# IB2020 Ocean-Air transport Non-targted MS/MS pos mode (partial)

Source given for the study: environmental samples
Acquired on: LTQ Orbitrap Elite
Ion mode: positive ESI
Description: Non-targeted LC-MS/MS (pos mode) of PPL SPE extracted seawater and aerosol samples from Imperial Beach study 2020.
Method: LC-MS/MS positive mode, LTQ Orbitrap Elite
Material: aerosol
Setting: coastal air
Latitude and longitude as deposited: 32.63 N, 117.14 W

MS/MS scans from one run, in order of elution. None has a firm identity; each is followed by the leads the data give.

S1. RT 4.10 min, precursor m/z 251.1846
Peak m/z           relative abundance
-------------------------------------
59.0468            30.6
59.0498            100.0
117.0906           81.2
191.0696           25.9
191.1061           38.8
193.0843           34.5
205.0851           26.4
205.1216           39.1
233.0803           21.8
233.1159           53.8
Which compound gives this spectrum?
Ion C12H27O5+, likely [M+H]+ of C12H26O5; structure open.

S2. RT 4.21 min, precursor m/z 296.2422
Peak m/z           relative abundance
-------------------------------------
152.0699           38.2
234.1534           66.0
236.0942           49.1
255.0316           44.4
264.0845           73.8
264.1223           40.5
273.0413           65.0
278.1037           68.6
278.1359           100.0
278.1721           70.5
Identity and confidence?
Tentative composition C14H34NO5+. This spectrum alone may not be enough to confirm it.

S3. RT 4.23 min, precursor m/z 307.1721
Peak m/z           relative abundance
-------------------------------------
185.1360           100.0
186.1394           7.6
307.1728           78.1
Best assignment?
Formula candidates: C18H27O2S+ 0.82. Top candidate: [M+H]+ of C18H26O2S.
